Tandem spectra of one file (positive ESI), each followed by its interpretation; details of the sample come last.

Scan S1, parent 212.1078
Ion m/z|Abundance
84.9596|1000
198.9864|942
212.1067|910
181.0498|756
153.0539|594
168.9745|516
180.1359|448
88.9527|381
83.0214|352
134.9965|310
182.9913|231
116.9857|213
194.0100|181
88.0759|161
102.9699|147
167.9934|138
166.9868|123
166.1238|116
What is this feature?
Unassigned. RT = 626 s

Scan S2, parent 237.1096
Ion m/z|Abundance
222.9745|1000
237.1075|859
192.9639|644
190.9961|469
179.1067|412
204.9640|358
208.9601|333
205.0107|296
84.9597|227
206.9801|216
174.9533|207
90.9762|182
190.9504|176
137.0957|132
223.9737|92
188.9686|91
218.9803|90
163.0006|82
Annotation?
Likely inorganic or metal-containing ion. Estimated probability 0.80. RT = 627 s

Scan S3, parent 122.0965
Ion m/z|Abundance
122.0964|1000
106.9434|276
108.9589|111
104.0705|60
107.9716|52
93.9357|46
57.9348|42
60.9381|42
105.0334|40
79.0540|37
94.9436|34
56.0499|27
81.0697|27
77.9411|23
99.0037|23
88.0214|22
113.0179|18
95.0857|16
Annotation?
Not annotated. RT = 628 s

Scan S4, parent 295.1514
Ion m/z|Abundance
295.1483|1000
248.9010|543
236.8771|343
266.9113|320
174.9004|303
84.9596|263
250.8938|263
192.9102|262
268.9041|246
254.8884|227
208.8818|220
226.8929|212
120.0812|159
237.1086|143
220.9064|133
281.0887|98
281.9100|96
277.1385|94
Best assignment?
Likely inorganic or metal-containing ion. A better scan would help confirm this. Estimated probability 0.78. RT = 624 s

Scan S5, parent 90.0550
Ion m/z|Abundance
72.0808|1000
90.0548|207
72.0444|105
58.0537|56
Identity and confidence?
Likely formula C3H7NO2 ([M+H]+, ion C3H8NO2+). RT = 626 s

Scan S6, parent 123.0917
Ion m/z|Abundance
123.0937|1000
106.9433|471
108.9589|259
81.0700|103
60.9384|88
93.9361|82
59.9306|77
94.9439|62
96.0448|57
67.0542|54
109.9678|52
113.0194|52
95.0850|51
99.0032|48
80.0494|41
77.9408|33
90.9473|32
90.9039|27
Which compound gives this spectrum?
No annotation. RT = 628 s

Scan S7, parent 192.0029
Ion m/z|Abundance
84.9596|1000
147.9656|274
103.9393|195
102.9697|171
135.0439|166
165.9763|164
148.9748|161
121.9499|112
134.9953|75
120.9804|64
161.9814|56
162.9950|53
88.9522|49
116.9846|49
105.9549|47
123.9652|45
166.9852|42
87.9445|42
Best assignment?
Likely inorganic or metal-containing ion. Estimated probability 0.80. RT = 627 s

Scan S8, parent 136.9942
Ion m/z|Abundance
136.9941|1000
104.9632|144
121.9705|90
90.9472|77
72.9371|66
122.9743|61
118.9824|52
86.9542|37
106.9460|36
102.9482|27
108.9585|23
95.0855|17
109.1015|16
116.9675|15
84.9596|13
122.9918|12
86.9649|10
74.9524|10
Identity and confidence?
Likely inorganic or metal-containing ion. Estimated probability 0.80. RT = 624 s

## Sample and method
Species: Mus musculus
MS platform: Q Exactive HF
Study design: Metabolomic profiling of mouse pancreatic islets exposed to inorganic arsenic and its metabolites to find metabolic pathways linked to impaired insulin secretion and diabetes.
Material: pancreatic islets
Project: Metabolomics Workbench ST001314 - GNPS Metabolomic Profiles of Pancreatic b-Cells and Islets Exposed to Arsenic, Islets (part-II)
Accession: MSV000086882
